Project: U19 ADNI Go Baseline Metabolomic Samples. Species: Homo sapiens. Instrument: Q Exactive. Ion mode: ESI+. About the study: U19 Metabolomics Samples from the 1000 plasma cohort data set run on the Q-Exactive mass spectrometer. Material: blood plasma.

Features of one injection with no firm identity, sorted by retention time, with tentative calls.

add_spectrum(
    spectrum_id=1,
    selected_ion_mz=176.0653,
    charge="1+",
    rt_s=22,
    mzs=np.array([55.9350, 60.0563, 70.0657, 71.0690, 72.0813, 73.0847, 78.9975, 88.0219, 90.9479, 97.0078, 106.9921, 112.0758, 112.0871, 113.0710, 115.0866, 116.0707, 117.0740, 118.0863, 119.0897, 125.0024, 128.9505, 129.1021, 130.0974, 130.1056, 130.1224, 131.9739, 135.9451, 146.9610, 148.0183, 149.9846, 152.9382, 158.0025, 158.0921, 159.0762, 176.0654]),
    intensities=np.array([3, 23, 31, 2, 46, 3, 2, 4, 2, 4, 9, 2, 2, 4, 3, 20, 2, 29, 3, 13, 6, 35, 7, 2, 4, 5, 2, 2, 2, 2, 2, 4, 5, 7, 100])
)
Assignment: Fragments with one fitting formula: 113.0710 C5H9N2O+.

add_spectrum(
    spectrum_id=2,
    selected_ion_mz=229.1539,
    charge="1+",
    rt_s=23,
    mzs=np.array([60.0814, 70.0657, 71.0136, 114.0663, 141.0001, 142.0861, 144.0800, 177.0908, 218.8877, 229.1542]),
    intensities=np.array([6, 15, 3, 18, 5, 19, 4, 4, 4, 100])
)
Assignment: C11H21N2O3+; most likely C11H20N2O3 as [M+H]+. No structure assigned. This scan alone may not settle the call. Confidence 0.80.
Peak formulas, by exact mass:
60.0814 C3H10N+
70.0657 C4H8N+
71.0136 C3H3O2+
142.0861 C7H12NO2+ loss of C4H9NO
144.0800 C10H10N+ loss of CH11NO3
229.1542 precursor

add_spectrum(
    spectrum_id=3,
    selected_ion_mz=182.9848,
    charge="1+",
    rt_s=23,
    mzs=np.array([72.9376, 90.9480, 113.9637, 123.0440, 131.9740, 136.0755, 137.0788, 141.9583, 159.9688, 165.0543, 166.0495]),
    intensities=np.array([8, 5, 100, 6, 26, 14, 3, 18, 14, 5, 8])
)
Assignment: Likely inorganic or metal-containing ion. Confidence 0.80.

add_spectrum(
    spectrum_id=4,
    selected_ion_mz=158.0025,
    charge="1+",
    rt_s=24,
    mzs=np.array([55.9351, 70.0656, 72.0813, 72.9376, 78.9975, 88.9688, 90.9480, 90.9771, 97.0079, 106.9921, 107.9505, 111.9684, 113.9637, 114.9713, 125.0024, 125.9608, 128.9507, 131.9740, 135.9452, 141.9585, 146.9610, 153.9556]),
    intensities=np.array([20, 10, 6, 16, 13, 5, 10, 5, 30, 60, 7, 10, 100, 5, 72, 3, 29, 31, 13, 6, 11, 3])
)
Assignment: Likely inorganic or metal-containing ion. This scan alone may not settle the call. Confidence 0.78.

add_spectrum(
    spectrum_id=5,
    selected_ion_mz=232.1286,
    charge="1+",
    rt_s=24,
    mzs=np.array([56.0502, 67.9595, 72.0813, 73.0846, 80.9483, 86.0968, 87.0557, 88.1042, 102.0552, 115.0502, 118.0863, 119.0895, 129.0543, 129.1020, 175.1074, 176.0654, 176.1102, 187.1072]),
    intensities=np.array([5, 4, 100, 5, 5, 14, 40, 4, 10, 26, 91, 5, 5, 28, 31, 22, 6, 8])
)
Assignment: Tentatively Gly-Gly-Val, CC(C)C(NC(=O)CNC(=O)CN)C(=O)O or a related isomer (C9H17N3O4, [M+H]+). Confidence 0.66.
Peak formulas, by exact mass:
56.0502 C3H6N+
72.0813 C4H10N+
86.0968 C5H12N+
87.0557 C3H7N2O+
102.0552 C4H8NO2+
115.0502 C4H7N2O2+
118.0863 C5H12NO2+
129.0543 C6H9O3+
129.1020 C6H13N2O+
175.1074 C7H15N2O3+ loss of C2H3NO
187.1072 C8H15N2O3+ loss of CH3NO
Structure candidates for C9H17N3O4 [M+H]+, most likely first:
Gly-Gly-Val, CC(C)C(NC(=O)CNC(=O)CN)C(=O)O (66%)
2-[[2-[(2-aminoacetyl)amino]acetyl]amino]pentanoic acid, CCCC(NC(=O)CNC(=O)CN)C(=O)O (5%)
other (29%)

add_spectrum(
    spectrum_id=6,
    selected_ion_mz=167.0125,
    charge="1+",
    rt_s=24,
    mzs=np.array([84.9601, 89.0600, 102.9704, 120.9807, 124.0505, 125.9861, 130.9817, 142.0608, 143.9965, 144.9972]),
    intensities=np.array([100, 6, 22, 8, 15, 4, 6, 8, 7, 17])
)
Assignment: Likely inorganic or metal-containing ion. Confidence 0.80.

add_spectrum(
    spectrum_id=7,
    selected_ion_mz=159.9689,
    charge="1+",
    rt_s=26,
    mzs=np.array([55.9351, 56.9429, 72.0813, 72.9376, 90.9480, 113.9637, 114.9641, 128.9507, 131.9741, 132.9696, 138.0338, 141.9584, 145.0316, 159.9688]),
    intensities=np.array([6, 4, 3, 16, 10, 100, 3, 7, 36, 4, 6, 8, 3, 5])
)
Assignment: Likely inorganic or metal-containing ion. Confidence 0.80.

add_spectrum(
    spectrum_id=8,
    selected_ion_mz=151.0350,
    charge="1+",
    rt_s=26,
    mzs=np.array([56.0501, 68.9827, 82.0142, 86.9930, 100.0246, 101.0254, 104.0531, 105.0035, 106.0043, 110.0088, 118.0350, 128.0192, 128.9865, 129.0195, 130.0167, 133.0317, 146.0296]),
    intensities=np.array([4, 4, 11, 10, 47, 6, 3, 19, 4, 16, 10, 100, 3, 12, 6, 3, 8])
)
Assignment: Likely magnesium adduct ion: MgC5H7N2O2+. Confidence 0.79.

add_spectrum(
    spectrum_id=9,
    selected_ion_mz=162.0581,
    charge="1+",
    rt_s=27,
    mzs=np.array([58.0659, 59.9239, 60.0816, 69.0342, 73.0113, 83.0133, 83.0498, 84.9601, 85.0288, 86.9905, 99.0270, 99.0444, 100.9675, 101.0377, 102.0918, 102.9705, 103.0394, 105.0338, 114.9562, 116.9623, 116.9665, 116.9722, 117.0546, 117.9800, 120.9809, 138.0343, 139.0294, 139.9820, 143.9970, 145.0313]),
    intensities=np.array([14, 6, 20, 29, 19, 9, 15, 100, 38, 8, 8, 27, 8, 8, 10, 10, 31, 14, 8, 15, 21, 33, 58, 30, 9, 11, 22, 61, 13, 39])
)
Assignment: C6H12NO2S+; most likely C6H11NO2S as [M+H]+. No structure assigned. Some main peaks are unassigned, so the spectrum may be mixed.

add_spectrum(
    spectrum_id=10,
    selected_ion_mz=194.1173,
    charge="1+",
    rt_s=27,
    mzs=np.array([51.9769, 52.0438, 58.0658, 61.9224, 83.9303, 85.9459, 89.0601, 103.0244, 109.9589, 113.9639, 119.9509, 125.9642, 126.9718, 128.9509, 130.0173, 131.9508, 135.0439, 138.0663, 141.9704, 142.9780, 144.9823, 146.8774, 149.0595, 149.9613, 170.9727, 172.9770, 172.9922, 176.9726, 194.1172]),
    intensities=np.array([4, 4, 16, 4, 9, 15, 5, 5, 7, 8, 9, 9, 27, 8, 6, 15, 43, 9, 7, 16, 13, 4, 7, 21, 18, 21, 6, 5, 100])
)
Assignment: The ion is C11H16NO2+. This scan alone may not settle the call.

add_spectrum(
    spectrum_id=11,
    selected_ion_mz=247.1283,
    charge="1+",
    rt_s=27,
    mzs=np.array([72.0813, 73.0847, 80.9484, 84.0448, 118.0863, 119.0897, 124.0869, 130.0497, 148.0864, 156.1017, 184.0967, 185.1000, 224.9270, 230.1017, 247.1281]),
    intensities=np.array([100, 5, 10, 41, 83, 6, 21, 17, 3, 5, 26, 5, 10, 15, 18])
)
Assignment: Tentatively gamma-glutamylvaline, CC(C)C(NC(=O)CCC(N)C(=O)O)C(=O)O (C10H18N2O5, [M+H]+). Class: Carboxylic acids and derivatives. Confidence 0.69.
Peak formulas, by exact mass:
72.0813 C4H10N+
84.0448 C4H6NO+
118.0863 C5H12NO2+
130.0497 C5H8NO3+
156.1017 C8H14NO2+ loss of C2H5NO3
184.0967 C9H14NO3+ loss of CH5NO2
230.1017 C10H16NO5+ loss of NH3
247.1281 precursor
Structure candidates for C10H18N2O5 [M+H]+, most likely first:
gamma-glutamylvaline, CC(C)C(NC(=O)CCC(N)C(=O)O)C(=O)O (69%)
2-amino-5-[[(1S)-1-carboxybutyl]amino]-5-oxopentanoic acid, CCCC(NC(=O)CCC(N)C(=O)O)C(=O)O (4%)
other (27%)

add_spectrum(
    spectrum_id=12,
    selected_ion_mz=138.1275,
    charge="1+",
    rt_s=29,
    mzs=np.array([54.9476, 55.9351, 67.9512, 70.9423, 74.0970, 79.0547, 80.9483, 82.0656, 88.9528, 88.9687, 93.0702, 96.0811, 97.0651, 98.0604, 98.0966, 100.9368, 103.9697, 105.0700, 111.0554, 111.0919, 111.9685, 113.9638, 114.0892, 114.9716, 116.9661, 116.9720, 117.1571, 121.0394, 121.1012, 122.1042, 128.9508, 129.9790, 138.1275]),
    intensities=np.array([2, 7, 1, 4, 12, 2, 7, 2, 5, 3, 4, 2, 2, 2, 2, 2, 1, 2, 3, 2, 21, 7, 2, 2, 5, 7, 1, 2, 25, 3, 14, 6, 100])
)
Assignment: The ion is C9H16N+.

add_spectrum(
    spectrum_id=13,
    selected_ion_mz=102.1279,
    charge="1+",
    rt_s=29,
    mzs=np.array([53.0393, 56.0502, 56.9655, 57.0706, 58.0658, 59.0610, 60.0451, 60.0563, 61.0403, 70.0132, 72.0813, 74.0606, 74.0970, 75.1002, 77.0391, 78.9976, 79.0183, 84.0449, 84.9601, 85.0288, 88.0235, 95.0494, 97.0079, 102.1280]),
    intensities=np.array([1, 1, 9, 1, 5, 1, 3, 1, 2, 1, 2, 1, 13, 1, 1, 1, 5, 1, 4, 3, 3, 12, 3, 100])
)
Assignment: Tentatively Triethylamine, CCN(CC)CC (C6H15N, [M+H]+).

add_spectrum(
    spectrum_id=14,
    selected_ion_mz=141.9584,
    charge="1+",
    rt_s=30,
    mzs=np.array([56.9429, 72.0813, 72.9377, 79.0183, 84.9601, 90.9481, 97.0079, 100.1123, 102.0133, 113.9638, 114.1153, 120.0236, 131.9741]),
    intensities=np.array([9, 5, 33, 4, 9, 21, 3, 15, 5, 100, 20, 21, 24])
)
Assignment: Likely inorganic or metal-containing ion. Confidence 0.80.

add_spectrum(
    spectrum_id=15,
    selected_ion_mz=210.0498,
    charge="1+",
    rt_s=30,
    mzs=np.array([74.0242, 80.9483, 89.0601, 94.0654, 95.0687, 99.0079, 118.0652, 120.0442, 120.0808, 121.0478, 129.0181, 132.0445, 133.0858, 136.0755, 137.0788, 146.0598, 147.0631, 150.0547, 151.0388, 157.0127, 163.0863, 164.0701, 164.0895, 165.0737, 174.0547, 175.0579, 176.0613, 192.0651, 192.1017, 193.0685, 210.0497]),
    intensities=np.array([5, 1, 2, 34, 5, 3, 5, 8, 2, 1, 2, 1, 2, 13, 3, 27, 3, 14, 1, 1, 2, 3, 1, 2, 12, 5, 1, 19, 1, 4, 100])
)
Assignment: Fragments with one fitting formula: 129.0181 C5H5O4+, 99.0079 C4H3O3+, 89.0601 C4H9O2+.

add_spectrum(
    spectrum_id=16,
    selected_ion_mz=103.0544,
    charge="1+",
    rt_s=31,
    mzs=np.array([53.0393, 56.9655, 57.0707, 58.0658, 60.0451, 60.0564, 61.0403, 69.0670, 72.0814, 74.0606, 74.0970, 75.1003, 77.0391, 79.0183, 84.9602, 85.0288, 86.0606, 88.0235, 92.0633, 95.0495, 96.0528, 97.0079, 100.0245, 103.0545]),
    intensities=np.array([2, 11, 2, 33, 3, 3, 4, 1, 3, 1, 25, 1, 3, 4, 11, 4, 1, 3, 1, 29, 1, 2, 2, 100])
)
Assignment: Best ion formula, uncertain: C8H7+. This spectrum alone may not be enough to confirm it.
